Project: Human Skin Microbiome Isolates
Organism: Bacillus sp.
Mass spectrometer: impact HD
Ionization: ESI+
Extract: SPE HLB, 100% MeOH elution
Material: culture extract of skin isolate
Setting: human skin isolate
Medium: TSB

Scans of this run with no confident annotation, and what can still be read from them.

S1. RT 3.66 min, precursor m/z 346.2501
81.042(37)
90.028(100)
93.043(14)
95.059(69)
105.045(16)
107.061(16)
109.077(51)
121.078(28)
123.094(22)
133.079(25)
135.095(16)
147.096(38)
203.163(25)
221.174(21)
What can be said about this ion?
Low-mass fragments fit 105.045 C6H5N2+.

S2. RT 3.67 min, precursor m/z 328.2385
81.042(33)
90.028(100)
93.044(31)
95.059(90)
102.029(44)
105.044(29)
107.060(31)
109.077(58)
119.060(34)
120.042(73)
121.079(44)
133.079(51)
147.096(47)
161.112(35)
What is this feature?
Low-mass fragments fit 119.060 C7H7N2+, 107.060 C6H7N2+, 105.044 C6H5N2+, 93.044 C5H5N2+.

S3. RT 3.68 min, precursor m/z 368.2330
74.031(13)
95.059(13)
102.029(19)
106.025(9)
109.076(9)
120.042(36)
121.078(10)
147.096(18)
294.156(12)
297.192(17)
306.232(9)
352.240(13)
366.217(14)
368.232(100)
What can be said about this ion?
Low-mass fragments fit 109.076 C6H9N2+.

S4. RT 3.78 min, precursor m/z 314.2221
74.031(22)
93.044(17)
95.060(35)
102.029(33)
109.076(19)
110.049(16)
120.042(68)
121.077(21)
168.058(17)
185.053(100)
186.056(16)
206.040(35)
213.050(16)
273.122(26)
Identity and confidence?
Low-mass fragments fit 109.076 C6H9N2+.

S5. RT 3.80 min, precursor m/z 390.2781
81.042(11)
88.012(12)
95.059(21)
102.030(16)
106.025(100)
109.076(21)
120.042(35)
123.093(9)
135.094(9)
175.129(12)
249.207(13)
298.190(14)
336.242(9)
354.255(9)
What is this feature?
Low-mass fragments fit 109.076 C6H9N2+.

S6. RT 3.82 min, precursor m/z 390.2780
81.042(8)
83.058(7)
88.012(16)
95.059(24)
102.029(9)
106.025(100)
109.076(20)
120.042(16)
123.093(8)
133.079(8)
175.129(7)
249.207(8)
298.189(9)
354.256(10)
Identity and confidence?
Neutral losses: 2 H2O to 354.256. Low-mass fragments fit 109.076 C6H9N2+.

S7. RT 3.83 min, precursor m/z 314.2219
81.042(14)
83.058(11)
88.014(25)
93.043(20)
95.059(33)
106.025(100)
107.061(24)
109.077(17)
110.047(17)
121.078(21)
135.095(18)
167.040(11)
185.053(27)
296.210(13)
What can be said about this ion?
Neutral losses: H2O to 296.210.

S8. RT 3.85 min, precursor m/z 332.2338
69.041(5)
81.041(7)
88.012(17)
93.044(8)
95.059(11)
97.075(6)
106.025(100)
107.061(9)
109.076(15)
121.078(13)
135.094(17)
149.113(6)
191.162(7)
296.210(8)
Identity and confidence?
Low-mass fragments fit 109.076 C6H9N2+, 107.061 C6H7N2+.

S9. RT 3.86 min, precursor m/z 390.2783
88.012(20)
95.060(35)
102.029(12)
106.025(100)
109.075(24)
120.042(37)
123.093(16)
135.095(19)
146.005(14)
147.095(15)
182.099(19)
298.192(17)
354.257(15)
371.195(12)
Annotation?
Neutral losses: 2 H2O to 354.257. Low-mass fragments fit 109.075 C6H9N2+, 95.060 C5H7N2+.

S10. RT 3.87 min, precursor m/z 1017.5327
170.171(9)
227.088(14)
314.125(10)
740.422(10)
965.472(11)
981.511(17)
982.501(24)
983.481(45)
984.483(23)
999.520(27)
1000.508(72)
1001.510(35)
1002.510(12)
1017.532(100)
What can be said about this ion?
Neutral losses: H2O to 999.520, 2 H2O to 981.511.

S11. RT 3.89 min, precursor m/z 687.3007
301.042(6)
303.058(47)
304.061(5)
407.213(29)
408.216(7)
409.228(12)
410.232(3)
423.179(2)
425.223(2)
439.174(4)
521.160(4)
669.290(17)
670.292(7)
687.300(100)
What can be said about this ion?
Neutral losses: H2O to 669.290. Tentative formulas, best first: C35H42F3N4O7+ (92% of fragment height); C37H46ClF2N2O6+ (92% of fragment height).

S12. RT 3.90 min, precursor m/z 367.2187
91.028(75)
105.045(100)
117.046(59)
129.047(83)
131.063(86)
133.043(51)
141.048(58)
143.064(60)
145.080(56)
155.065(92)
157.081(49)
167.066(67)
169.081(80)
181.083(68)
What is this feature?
Low-mass fragments fit 105.045 C6H5N2+.

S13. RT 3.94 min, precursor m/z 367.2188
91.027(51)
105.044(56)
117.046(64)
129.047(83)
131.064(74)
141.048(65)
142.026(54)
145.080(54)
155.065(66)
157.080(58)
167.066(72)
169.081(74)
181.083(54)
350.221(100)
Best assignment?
Unknown.

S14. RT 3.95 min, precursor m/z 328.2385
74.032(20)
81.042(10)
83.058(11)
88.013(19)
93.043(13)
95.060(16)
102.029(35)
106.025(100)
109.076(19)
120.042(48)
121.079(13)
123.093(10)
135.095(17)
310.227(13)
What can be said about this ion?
Neutral losses: H2O to 310.227. Low-mass fragments fit 109.076 C6H9N2+.

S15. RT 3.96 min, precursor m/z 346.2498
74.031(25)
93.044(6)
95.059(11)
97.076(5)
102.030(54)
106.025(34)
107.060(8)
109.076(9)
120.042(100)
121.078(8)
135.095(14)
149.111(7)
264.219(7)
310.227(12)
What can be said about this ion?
Neutral losses: 2 H2O to 310.227. Low-mass fragments fit 109.076 C6H9N2+, 107.060 C6H7N2+.

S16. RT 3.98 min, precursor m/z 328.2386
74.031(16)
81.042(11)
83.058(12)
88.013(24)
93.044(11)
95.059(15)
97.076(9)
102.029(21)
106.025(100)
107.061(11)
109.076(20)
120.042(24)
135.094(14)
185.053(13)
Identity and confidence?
Low-mass fragments fit 109.076 C6H9N2+, 97.076 C5H9N2+.

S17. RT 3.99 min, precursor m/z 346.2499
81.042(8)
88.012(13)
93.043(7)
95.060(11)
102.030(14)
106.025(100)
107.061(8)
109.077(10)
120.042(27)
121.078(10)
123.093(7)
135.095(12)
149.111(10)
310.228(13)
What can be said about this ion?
Neutral losses: 2 H2O to 310.228. Low-mass fragments fit 107.061 C6H7N2+.

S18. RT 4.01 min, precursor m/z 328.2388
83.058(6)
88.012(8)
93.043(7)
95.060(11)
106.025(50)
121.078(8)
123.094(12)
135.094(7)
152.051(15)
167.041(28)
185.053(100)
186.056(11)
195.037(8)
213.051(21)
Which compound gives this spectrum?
Low-mass fragments fit 95.060 C5H7N2+.

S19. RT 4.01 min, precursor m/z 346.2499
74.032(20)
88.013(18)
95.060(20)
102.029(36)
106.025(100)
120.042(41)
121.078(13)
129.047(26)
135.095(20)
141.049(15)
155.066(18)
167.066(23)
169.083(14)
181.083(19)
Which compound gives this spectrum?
Low-mass fragments fit 95.060 C5H7N2+.

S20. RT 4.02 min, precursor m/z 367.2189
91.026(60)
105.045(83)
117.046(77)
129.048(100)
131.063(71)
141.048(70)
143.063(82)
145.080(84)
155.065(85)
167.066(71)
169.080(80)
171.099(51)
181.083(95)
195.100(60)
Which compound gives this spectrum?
Low-mass fragments fit 105.045 C6H5N2+.

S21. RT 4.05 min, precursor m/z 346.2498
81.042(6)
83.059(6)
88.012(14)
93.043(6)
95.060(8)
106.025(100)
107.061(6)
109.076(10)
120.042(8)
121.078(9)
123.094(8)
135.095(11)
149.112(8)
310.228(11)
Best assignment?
Neutral losses: 2 H2O to 310.228. Low-mass fragments fit 109.076 C6H9N2+, 107.061 C6H7N2+.

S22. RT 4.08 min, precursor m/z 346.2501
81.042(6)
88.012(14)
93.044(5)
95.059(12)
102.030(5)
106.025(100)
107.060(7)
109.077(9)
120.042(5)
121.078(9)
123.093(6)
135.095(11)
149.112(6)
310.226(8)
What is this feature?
Low-mass fragments fit 107.060 C6H7N2+, 93.044 C5H5N2+.

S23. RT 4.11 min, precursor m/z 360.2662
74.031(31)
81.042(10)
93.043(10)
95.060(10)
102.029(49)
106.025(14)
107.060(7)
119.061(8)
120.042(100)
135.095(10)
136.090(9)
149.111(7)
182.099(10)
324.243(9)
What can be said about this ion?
Low-mass fragments fit 107.060 C6H7N2+.

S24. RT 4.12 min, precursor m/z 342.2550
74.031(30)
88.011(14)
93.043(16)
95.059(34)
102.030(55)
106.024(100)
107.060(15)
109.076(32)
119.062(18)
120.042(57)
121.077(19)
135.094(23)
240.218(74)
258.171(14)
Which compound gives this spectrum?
Low-mass fragments fit 121.077 C7H9N2+, 109.076 C6H9N2+.

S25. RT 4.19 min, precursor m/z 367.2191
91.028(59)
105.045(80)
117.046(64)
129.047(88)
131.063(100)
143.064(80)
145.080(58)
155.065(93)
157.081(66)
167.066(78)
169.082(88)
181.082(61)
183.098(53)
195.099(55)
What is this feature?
Low-mass fragments fit 105.045 C6H5N2+.

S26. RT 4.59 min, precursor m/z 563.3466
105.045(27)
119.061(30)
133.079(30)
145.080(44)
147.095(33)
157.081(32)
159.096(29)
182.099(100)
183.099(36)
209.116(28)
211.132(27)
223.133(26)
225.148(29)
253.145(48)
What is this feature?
Low-mass fragments fit 105.045 C6H5N2+.

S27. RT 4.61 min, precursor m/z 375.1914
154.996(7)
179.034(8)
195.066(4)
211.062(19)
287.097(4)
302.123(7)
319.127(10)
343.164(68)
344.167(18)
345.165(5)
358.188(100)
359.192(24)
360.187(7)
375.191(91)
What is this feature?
Tentative composition C20H27N2O5+. This ion alone may not settle the call.

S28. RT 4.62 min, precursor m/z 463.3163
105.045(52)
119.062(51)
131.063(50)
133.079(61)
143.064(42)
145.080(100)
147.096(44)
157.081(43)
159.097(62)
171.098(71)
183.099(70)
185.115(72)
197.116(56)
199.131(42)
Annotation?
Low-mass fragments fit 105.045 C6H5N2+.

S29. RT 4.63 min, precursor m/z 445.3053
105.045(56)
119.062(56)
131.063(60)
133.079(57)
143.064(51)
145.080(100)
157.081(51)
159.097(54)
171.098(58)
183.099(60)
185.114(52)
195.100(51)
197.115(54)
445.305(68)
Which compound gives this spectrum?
Low-mass fragments fit 105.045 C6H5N2+.
